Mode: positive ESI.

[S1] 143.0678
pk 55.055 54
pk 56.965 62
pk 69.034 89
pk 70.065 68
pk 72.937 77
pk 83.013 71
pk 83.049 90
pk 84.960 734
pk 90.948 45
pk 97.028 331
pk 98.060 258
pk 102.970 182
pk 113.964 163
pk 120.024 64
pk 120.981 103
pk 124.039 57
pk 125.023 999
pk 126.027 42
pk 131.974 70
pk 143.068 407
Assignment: Small ions: 98.060 C5H8NO+, 97.028 C5H5O2+, 83.013 C4H3O2+, 70.065 C4H8N+, 69.034 C4H5O+. No formula scored well. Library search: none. Elutes at 0.4 min.

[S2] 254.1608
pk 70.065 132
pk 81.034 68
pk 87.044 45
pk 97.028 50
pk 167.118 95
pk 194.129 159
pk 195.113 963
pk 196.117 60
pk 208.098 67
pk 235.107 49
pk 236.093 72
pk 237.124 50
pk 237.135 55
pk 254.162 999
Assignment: Tentatively Verpacamide A, NC(N)=NCCCC1NC(=O)C2CCCN2C1=O or a related isomer (C11H19N5O2, [M+H]+). Likely class: Carboxylic acids and derivatives. (p = 0.55). Elutes at 0.4 min.
Peaks:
  254.162 = precursor
  237.135 = C11H17N4O2+ (loss of NH3)
  195.113 = C10H15N2O2+ (loss of CH5N3)
  194.129 = C10H16N3O+ (loss of CH4N2O)
  167.118 = C9H15N2O+ (loss of C2H5N3O)
  97.028 = C5H5O2+
  87.044 = C4H7O2+
  81.034 = C5H5O+
  70.065 = C4H8N+
Possible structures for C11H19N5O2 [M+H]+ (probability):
  Verpacamide A, NC(N)=NCCCC1NC(=O)C2CCCN2C1=O, p=55%
  not listed, p=45%

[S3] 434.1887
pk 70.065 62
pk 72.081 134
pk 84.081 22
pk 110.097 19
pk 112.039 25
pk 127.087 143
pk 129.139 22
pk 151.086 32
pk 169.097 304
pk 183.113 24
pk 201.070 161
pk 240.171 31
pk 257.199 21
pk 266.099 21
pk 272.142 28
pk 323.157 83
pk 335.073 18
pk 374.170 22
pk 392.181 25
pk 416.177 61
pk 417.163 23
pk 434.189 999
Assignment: C17H32N5O4S2+; most likely C17H31N5O4S2 as [M+H]+. No structure assigned. Likely class: Carboxylic acids and derivatives. (p = 0.85). Elutes at 0.4 min.
Peaks:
  434.189 = precursor
  417.163 = C17H29N4O4S2+ (loss of NH3)
  416.177 = C17H30N5O3S2+ (loss of H2O)
  323.157 = C12H27N4O2S2+
  266.099 = C9H20N3O2S2+
  240.171 = C12H22N3O2+
  183.113 = C9H15N2O2+
  169.097 = C8H13N2O2+
  151.086 = C8H11N2O+
  129.139 = C7H17N2+
  127.087 = C6H11N2O+
  112.039 = C5H6NO2+
  110.097 = C7H12N+
  84.081 = C5H10N+
  72.081 = C4H10N+
  70.065 = C4H8N+

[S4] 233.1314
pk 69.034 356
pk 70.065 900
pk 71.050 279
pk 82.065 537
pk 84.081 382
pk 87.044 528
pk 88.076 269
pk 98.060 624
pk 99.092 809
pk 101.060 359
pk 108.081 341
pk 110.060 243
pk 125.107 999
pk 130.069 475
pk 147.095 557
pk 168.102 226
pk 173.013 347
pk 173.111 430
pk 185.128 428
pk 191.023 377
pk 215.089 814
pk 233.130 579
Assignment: Precursor loses CH4S to 185.128, C2H4O2 to 173.111. Small ions: 125.107 C7H13N2+, 101.060 C5H9O2+, 99.092 C5H11N2+, 98.060 C5H8NO+, 88.076 C4H10NO+, 87.044 C4H7O2+, 84.081 C5H10N+, 82.065 C5H8N+, 71.050 C4H7O+, 70.065 C4H8N+, 69.034 C4H5O+. Possible markers: 84.081 (lysine or pipecolate immonium), 70.065 (proline immonium). No formula scored well. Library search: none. Elutes at 0.4 min.

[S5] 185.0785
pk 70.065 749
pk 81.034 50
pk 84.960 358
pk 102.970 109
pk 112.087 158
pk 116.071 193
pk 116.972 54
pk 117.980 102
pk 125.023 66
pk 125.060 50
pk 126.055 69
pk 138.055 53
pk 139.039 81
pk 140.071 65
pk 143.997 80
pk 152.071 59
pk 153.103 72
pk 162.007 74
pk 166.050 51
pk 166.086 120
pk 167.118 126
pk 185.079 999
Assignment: Small ions: 140.071 C7H10NO2+, 139.039 C7H7O3+, 138.055 C7H8NO2+, 126.055 C6H8NO2+, 125.023 C6H5O3+, 116.071 C5H10NO2+, 112.087 C5H10N3+. No formula scored well. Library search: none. Elutes at 0.4 min.

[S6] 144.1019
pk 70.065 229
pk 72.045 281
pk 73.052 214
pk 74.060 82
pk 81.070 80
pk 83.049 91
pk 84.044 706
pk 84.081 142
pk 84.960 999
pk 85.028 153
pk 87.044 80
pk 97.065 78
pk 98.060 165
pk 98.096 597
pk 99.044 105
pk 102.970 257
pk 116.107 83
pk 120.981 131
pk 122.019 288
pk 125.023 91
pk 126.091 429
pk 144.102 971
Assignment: Tentative composition C7H14NO2+. (p = 0.86). Elutes at 0.5 min.
Peaks:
  144.102 = precursor
  126.091 = C7H12NO+ (loss of H2O)
  116.107 = C6H14NO+ (loss of CO)
  99.044 = C5H7O2+ (loss of C2H7N)
  98.096 = C6H12N+ (loss of CH2O2)
  98.060 = C5H8NO+ (loss of C2H6O)
  97.065 = C6H9O+ (loss of CH5NO)
  87.044 = C4H7O2+ (loss of C3H7N)
  85.028 = C4H5O2+ (loss of C3H9N)
  84.081 = C5H10N+ (loss of C2H4O2)
  84.044 = C4H6NO+ (loss of C3H8O)
  83.049 = C5H7O+ (loss of C2H7NO)
  81.070 = C6H9+ (loss of CH5NO2)
  74.060 = C3H8NO+ (loss of C4H6O)
  72.045 = C3H6NO+ (loss of C4H8O)
  70.065 = C4H8N+ (loss of C3H6O2)

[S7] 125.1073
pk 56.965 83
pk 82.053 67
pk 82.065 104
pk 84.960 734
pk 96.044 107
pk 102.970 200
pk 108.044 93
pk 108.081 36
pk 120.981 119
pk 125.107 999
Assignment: The ion is C7H13N2+. A better scan would help confirm this. Elutes at 0.5 min.

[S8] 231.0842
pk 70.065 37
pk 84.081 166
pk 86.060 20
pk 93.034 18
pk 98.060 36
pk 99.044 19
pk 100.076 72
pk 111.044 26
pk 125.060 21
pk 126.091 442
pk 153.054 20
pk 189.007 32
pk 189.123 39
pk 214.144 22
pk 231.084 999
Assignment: Small ions: 126.091 C7H12NO+, 111.044 C6H7O2+, 100.076 C5H10NO+, 98.060 C5H8NO+, 84.081 C5H10N+, 70.065 C4H8N+. Possible markers: 84.081 (lysine or pipecolate immonium). No formula scored well. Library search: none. Elutes at 0.5 min.

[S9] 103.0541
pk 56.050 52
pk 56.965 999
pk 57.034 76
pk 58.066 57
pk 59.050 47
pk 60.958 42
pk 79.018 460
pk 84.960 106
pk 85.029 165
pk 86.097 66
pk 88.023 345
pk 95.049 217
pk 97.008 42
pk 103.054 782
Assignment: The ion is C8H7+. A better scan would help confirm this. Much of the strong signal is not assigned to this ion. Elutes at 0.5 min.

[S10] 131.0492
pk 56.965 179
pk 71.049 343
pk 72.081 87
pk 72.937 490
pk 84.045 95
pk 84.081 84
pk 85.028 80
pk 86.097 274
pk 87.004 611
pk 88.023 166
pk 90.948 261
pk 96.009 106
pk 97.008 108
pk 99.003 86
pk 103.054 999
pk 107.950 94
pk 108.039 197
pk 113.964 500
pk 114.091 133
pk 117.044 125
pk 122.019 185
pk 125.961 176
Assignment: Precursor loses CO to 103.054. Small ions: 117.044 C7H5N2+, 103.054 C8H7+, 84.081 C5H10N+. No formula scored well. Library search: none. Elutes at 0.5 min.

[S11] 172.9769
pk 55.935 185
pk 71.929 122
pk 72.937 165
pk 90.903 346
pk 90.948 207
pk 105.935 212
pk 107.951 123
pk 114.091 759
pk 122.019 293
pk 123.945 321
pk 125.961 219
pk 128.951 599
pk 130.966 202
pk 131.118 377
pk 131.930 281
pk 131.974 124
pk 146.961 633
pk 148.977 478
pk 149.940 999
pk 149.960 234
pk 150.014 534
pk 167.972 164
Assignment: Reads as iron adduct ion (FeC4H7NO3+). A better scan would help confirm this. (p = 0.94). Elutes at 0.5 min.

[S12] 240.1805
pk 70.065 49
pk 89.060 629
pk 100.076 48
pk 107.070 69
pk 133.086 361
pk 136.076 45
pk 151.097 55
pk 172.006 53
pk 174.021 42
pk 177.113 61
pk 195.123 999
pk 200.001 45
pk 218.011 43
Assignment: [M+NH4]+ of C10H22O5, probably 3,6,9,12-Tetraoxatetradecan-1-ol, CCOCCOCCOCCOCCO. Likely class: Organooxygen compounds. (p = 0.71). Elutes at 0.5 min.
Peaks:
  195.123 = C8H19O5+ (loss of C2H7N)
  177.113 = C8H17O4+ (loss of C2H9NO)
  151.097 = C6H15O4+ from *OCCOCCOCCO
  107.070 = C4H11O3+ from *OCCOCCO
  89.060 = C4H9O2+
Possible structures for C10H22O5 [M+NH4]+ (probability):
  3,6,9,12-Tetraoxatetradecan-1-ol, CCOCCOCCOCCOCCO, p=71%
  not listed, p=29%

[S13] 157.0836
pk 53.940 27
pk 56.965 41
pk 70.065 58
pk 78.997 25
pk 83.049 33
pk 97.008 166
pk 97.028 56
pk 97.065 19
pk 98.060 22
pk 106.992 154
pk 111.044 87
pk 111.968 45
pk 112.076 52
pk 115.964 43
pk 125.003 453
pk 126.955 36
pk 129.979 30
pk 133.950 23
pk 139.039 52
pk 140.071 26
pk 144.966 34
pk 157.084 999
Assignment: Small ions: 112.076 C6H10NO+, 111.044 C6H7O2+, 97.028 C5H5O2+, 83.049 C5H7O+. No formula scored well. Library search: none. Elutes at 0.5 min.

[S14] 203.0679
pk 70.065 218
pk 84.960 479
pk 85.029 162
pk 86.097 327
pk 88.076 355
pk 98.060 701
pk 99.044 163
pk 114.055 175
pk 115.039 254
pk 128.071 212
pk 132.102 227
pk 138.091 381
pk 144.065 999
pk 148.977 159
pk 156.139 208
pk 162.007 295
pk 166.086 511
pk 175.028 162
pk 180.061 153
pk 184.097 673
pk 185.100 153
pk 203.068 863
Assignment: Small ions: 144.065 C6H10NO3+, 128.071 C6H10NO2+, 115.039 C5H7O3+, 114.055 C5H8NO2+, 98.060 C5H8NO+, 88.076 C4H10NO+, 86.097 C5H12N+, 85.029 C4H5O2+, 70.065 C4H8N+. Possible markers: 86.097 (leucine or isoleucine immonium), 70.065 (proline immonium). No formula scored well. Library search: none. Elutes at 0.5 min.

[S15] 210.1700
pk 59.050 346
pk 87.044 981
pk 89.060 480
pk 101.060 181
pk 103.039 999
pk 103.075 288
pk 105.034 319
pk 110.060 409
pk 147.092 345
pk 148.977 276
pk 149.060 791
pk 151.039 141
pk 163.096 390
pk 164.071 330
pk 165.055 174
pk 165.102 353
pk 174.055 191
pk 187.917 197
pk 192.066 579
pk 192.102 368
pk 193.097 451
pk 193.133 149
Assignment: Tentative composition C9H24NO4+. The call may need more than this one scan. Elutes at 0.5 min.

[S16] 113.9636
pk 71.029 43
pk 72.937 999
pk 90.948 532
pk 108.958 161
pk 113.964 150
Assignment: Reads as iron adduct ion (FeC2H4NO+). (p = 0.97). Elutes at 0.5 min.

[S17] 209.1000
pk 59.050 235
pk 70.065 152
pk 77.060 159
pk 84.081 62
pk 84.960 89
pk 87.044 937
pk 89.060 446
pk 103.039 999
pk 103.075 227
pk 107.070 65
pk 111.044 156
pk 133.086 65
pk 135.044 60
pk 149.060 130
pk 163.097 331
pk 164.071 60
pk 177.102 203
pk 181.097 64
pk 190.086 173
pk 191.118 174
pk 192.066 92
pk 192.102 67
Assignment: Small ions: 107.070 C4H11O3+, 103.039 C4H7O3+, 89.060 C4H9O2+, 84.081 C5H10N+, 70.065 C4H8N+, 59.050 C3H7O+. Possible markers: 89.060 (polyethylene glycol unit), 70.065 (proline immonium). No formula scored well. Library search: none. Elutes at 0.6 min.

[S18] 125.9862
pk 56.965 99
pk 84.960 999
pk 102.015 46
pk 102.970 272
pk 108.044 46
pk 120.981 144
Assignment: Reads as calcium adduct ion (CaC3H4NO2+). (p = 0.65). Elutes at 0.6 min.

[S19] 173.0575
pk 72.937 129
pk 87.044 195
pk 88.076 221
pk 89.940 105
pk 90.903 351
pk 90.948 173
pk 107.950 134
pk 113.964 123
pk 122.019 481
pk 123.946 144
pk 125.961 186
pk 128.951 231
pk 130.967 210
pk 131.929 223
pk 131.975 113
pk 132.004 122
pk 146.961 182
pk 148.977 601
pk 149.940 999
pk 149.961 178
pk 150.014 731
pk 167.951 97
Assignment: Small ions: 87.044 C4H7O2+. No formula scored well. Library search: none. Elutes at 0.6 min.

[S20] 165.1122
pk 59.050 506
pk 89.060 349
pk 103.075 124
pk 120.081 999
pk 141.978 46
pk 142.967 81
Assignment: Small ions: 120.081 C8H10N+, 103.075 C5H11O2+, 89.060 C4H9O2+, 59.050 C3H7O+. Possible markers: 120.081 (phenylalanine immonium), 89.060 (polyethylene glycol unit). No formula scored well. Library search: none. Elutes at 0.6 min.

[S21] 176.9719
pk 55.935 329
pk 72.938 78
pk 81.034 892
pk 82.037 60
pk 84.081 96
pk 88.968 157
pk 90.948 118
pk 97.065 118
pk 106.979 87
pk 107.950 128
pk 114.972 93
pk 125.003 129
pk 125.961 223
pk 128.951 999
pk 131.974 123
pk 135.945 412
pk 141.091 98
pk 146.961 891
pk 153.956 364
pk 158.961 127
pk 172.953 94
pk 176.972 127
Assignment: Reads as inorganic or metal-containing ion. (p = 0.80). Elutes at 0.6 min.

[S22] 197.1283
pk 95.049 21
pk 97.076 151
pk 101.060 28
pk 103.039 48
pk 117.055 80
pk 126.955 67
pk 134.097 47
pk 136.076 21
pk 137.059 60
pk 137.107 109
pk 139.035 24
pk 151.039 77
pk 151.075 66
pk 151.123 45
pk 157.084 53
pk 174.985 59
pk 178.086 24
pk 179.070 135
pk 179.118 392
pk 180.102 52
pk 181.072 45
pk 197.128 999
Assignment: C10H17N2O2+; most likely C10H16N2O2 as [M+H]+. No structure assigned. (p = 0.78). Elutes at 0.6 min.
Peaks:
  197.128 = precursor
  180.102 = C10H14NO2+ (loss of NH3)
  179.118 = C10H15N2O+ (loss of H2O)
  151.123 = C9H15N2+ (loss of CH2O2)
  151.075 = C9H11O2+ (loss of CH6N2)
  137.107 = C8H13N2+ (loss of C2H4O2)
  137.059 = C8H9O2+ (loss of C2H8N2)
  136.076 = C8H10NO+ (loss of C2H7NO)
  134.097 = C9H12N+ (loss of CH5NO2)
  101.060 = C5H9O2+ (loss of C5H8N2)
  97.076 = C5H9N2+
  95.049 = C6H7O+

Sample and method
Organism or sample type: Homo sapiens
Mass spectrometer: Q Exactive
Preparation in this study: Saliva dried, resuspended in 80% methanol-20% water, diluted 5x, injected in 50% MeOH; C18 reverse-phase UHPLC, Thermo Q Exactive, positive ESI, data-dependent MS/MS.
Run details: time: 10:00 h; extract: 80% methanol; material: saliva
Project: SEED - Saliva Dataset
Repository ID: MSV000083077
